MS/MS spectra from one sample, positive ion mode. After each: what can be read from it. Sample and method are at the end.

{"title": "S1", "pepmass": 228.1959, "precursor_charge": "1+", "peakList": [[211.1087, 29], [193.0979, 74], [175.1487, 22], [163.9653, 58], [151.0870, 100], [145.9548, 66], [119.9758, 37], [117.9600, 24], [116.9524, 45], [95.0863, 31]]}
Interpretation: Ion formula probably C13H26NO2+. Much of the strong signal is not assigned to this ion. Elutes at 13.3 min.

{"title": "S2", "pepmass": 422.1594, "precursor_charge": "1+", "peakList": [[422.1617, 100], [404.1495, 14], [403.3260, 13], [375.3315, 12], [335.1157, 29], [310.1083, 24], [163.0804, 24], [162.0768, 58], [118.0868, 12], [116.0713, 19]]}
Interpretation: Ion formula probably C24H24NO6+. Elutes at 13.3 min.
Assigned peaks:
m/z 422.1617 C24H24NO6+ precursor
m/z 335.1157 C20H17NO4+•
m/z 310.1083 C18H16NO4+ (C6H8O2 lost)
m/z 162.0768 C6H12NO4+
m/z 118.0868 C5H12NO2+
m/z 116.0713 C5H10NO2+

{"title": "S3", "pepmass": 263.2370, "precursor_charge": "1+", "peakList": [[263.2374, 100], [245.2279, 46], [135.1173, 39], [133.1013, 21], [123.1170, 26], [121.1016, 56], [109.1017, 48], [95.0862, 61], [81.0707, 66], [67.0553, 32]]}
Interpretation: Precursor loses H2O to 245.2279. Small ions: 135.1173 C10H15+, 133.1013 C10H13+, 123.1170 C9H15+, 121.1016 C9H13+, 109.1017 C8H13+, 95.0862 C7H11+, 81.0707 C6H9+. No formula scored well. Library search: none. Elutes at 13.2 min.

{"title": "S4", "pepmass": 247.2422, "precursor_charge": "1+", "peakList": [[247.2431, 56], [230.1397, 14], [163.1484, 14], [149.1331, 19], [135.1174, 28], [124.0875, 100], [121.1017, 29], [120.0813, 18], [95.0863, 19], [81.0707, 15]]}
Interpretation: Small ions: 163.1484 C12H19+, 149.1331 C11H17+, 135.1174 C10H15+, 121.1017 C9H13+, 95.0863 C7H11+, 81.0707 C6H9+. No formula scored well. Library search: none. Elutes at 13.2 min.

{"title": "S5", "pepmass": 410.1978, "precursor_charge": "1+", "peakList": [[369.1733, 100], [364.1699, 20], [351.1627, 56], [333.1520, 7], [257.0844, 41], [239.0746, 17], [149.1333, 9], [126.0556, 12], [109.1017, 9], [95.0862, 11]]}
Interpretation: Small ions: 149.1333 C11H17+, 126.0556 C6H8NO2+, 109.1017 C8H13+, 95.0862 C7H11+. No formula scored well. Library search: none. Elutes at 13.3 min.

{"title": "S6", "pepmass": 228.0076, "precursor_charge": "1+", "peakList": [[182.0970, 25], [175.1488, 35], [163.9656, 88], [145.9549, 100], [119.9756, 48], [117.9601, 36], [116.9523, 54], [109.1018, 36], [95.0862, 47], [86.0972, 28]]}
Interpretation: No formula scored well. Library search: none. Elutes at 13.3 min.

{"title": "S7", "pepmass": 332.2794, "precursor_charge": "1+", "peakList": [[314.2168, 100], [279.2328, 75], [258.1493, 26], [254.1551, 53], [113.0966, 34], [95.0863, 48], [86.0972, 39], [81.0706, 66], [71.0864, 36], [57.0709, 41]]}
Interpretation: Ion formula probably C18H38NO4+. Elutes at 13.3 min.
Assigned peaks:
m/z 279.2328 C18H31O2+ (2 H2O + NH3 lost)
m/z 113.0966 C7H13O+
m/z 95.0863 C7H11+
m/z 81.0706 C6H9+
m/z 71.0864 C5H11+
m/z 57.0709 C4H9+

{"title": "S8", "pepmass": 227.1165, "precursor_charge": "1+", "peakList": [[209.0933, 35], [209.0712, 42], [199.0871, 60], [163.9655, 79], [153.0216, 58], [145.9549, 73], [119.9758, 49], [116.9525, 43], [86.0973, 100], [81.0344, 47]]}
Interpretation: Precursor loses C2H4 to 199.0871, C2H8NO4P to 86.0973. Small ions: 86.0973 C5H12N+, 81.0344 C5H5O+. No formula scored well. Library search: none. Elutes at 13.3 min.

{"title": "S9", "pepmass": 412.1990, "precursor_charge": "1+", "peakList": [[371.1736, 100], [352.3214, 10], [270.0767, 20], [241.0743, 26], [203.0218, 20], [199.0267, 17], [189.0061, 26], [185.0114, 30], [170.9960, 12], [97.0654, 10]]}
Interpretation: Small ions: 97.0654 C6H9O+. No formula scored well. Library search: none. Elutes at 13.2 min.

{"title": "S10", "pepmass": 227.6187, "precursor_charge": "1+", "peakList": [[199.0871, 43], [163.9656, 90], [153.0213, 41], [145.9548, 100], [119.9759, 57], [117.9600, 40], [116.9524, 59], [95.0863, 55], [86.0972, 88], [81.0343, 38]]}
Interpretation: No formula scored well. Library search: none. Elutes at 13.3 min.

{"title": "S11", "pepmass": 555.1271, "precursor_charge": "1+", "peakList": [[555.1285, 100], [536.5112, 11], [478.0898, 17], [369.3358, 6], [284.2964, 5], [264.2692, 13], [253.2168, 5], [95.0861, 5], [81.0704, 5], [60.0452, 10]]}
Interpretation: Small ions: 95.0861 C7H11+, 81.0704 C6H9+. No formula scored well. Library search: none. Elutes at 13.3 min.

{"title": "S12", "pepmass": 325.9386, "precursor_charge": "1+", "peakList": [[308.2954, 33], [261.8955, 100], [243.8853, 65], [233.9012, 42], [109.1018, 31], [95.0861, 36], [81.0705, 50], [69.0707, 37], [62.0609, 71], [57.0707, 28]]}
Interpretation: Small ions: 109.1018 C8H13+, 95.0861 C7H11+, 81.0705 C6H9+, 69.0707 C5H9+. No formula scored well. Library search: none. Elutes at 13.1 min.

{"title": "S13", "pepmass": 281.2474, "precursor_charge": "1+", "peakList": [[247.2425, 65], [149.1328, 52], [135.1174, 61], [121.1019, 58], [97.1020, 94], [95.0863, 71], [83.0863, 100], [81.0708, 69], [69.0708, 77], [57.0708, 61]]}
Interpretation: Small ions: 149.1328 C11H17+, 135.1174 C10H15+, 121.1019 C9H13+, 97.1020 C7H13+, 95.0863 C7H11+, 83.0863 C6H11+, 81.0708 C6H9+. No formula scored well. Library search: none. Elutes at 13.2 min.

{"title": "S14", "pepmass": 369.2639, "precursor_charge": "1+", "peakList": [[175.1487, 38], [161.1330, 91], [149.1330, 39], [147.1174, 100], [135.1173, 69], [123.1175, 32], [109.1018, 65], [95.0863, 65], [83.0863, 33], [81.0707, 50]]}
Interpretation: Ranked ion formulas (unconfirmed): C21H37O5+ (score 0.79, explains 84%). If right, neutral C21H36O5, [M+H]+. Under C21H37O5+: assigned ions: 175.1487 C13H19+, 161.1330 C12H17+, 149.1330 C11H17+, 147.1174 C11H15+, 135.1173 C10H15+, 123.1175 C9H15+, 109.1018 C8H13+, 95.0863 C7H11+, 83.0863 C6H11+, 81.0707 C6H9+. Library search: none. Elutes at 13.2 min.

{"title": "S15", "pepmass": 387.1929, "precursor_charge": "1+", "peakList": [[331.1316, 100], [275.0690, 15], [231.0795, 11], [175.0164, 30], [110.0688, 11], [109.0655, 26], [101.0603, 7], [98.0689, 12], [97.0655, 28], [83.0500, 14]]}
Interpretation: Ion formula probably C21H27N2O5+. A better scan would help confirm this. Elutes at 13.1 min.

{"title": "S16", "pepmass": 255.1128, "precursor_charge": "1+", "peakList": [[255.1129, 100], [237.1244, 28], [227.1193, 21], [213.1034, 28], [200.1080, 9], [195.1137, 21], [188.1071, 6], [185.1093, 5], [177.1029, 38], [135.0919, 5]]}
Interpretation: Ion formula probably C15H15N2O2+. The call may need more than this one scan. Elutes at 13.3 min.

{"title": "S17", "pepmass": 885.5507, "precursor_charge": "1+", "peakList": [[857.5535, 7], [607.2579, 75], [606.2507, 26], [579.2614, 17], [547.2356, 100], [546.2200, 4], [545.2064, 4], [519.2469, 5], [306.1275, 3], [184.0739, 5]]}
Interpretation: [M+H]+ of C55H72N4O6; a weak lead is Pheophytin-b, C=Cc1c(C)c2cc3nc(c4c5[nH]c(cc6nc(cc1[nH]2)C(C=O)=C6CC)c(C)c5C(=O)C4C(=O)OC)C(CCC(=O)OCC=C(C)CCCC(C)CCCC(C)CCCC(C)C)C3C or something close to it. Likely class: Tetrapyrroles and derivatives. Elutes at 13.2 min.
Chance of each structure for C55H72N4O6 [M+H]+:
Pheophytin-b, C=Cc1c(C)c2cc3nc(c4c5[nH]c(cc6nc(cc1[nH]2)C(C=O)=C6CC)c(C)c5C(=O)C4C(=O)OC)C(CCC(=O)OCC=C(C)CCCC(C)CCCC(C)CCCC(C)C)C3C (0.66)
other (0.34)
Assigned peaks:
m/z 607.2579 C35H35N4O6+
m/z 606.2507 C35H34N4O6+•
m/z 579.2614 C34H35N4O5+
m/z 547.2356 C33H31N4O4+

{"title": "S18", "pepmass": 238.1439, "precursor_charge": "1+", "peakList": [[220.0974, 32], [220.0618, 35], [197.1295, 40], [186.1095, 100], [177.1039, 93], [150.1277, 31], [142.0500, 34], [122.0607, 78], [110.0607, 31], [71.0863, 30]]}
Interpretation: Small ions: 142.0500 C6H8NO3+, 122.0607 C7H8NO+, 110.0607 C6H8NO+, 71.0863 C5H11+. No formula scored well. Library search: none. Elutes at 13.3 min.

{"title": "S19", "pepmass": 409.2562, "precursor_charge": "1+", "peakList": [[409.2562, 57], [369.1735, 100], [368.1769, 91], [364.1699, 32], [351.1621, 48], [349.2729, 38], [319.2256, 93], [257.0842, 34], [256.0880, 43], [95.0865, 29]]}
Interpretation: No formula scored well. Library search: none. Elutes at 13.3 min.

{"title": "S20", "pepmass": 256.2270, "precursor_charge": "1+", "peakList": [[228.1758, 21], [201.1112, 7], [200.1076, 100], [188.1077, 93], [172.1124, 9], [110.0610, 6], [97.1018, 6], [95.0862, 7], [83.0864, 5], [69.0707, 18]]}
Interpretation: Ion formula probably C15H30NO2+. The call may need more than this one scan. Elutes at 13.2 min.

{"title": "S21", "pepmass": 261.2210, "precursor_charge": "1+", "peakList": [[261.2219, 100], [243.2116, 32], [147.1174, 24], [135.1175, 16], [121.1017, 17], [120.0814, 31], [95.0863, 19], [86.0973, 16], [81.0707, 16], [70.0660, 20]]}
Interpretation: Precursor loses H2O to 243.2116. Small ions: 147.1174 C11H15+, 135.1175 C10H15+, 121.1017 C9H13+, 95.0863 C7H11+, 81.0707 C6H9+. No formula scored well. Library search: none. Elutes at 13.2 min.

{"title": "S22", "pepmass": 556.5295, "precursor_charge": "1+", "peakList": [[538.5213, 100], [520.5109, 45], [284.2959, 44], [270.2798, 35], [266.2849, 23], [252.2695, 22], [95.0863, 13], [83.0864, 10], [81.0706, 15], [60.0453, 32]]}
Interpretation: Probably Cer 34:0;O3, C34H69NO4, as [M+H]+. Elutes at 13.2 min.
Assigned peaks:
m/z 538.5213 C34H68NO3+ (H2O lost)
m/z 520.5109 C34H66NO2+ (2 H2O lost)
m/z 284.2959 C18H38NO+
m/z 270.2798 C17H36NO+
m/z 266.2849 C18H36N+
m/z 252.2695 C17H34N+
m/z 95.0863 C7H11+
m/z 83.0864 C6H11+
m/z 81.0706 C6H9+
m/z 60.0453 C2H6NO+

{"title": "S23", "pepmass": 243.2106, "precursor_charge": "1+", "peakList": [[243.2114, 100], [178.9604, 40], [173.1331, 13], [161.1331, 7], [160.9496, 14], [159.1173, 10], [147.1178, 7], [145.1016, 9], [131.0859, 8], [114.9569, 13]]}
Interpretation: The ion is C18H27+. This ion alone may not settle the call. Elutes at 13.3 min.

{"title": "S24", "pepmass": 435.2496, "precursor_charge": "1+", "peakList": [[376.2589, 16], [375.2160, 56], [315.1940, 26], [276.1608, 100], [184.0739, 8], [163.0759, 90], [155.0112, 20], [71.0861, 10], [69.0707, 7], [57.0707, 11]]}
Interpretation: Small ions: 71.0861 C5H11+, 69.0707 C5H9+. No formula scored well. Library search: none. Elutes at 13.2 min.

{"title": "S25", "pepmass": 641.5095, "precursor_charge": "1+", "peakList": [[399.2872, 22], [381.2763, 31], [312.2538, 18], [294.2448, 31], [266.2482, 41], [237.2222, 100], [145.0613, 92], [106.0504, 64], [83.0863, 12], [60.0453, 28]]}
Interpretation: Likely formula C36H68N2O7 ([M+H]+, ion C36H69N2O7+). Likely class: Carboxylic acids and derivatives. Elutes at 13.3 min.
Chance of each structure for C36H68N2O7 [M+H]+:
CC(C)CCCCCCCCCCCC(=O)OC(CCCCCCCCCCC(C)C)CC(=O)NCC(=O)NC(CO)C(=O)O (0.10)
Topostin D (D640), CCCCCCCCCCCCCC(CC(=O)NCC(=O)NC(CO)C(=O)O)OC(=O)CCCCCCCCCCCC(C)C (0.08)
other (0.82)
Assigned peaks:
m/z 399.2872 C21H39N2O5+
m/z 381.2763 C21H37N2O4+
m/z 312.2538 C18H34NO3+
m/z 294.2448 C18H32NO2+
m/z 266.2482 C17H32NO+
m/z 237.2222 C16H29O+
m/z 145.0613 C5H9N2O3+
m/z 106.0504 C3H8NO3+
m/z 83.0863 C6H11+
m/z 60.0453 C2H6NO+

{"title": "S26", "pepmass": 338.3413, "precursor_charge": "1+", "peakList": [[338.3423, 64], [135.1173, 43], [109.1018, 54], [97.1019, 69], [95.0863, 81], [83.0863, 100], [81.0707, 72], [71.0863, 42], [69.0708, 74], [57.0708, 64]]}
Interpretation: Tentatively the lipid FA 22:1 amide (C22H43NO, [M+H]+). Elutes at 13.2 min.
Assigned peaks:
m/z 338.3423 C22H44NO+ precursor
m/z 135.1173 C10H15+
m/z 109.1018 C8H13+
m/z 97.1019 C7H13+
m/z 95.0863 C7H11+
m/z 83.0863 C6H11+
m/z 81.0707 C6H9+
m/z 71.0863 C5H11+
m/z 69.0708 C5H9+
m/z 57.0708 C4H9+

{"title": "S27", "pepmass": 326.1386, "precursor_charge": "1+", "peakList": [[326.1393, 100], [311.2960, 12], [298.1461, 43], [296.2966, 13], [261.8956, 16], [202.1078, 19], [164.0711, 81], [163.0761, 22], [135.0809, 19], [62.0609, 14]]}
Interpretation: Ion formula probably C19H20NO4+. Elutes at 13.3 min.
Assigned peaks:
m/z 326.1393 C19H20NO4+ precursor
m/z 298.1461 C18H20NO3+ (CO lost)
m/z 164.0711 C9H10NO2+ (C10H10O2 lost)
m/z 163.0761 C10H11O2+ (C9H9NO2 lost)
m/z 135.0809 C9H11O+ (C10H9NO3 lost)
m/z 62.0609 C2H8NO+

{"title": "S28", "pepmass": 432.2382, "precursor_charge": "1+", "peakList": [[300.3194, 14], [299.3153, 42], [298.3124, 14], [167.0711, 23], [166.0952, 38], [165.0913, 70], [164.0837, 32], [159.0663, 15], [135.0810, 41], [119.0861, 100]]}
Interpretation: Ion formula probably C24H34NO6+. A better scan would help confirm this. Elutes at 13.2 min.
Assigned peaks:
m/z 167.0711 C9H11O3+
m/z 165.0913 C10H13O2+
m/z 164.0837 C10H12O2+•
m/z 159.0663 C7H11O4+
m/z 135.0810 C9H11O+
m/z 119.0861 C9H11+

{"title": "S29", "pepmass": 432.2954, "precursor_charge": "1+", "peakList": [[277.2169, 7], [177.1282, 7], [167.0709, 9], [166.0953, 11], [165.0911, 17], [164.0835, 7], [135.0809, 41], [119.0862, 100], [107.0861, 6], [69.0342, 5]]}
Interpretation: Ranked ion formulas (unconfirmed): C22H42NO7+ (score 0.62, explains 70%). Under C22H42NO7+: fragments: 177.1282 C12H17O+, 167.0709 C9H11O3+, 165.0911 C10H13O2+, 135.0809 C9H11O+, 119.0862 C9H11+, 107.0861 C8H11+, 69.0342 C4H5O+. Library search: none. Elutes at 13.3 min.

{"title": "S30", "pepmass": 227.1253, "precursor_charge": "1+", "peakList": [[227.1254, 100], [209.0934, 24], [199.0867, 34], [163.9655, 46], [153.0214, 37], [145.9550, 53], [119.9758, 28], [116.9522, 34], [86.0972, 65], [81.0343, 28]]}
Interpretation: No formula scored well. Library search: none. Elutes at 13.3 min.

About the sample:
Source given for the study: cereal vinegar sediment (food)
Acquired on: Q Exactive HF-X
Extract: 80% methanol
Material: cereal vinegar sediment
Method: positive mode, HSS T3, Q Exactive HF-X
Data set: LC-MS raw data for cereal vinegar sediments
Keywords: cereal vinegar sediment, LC-MS
Accession: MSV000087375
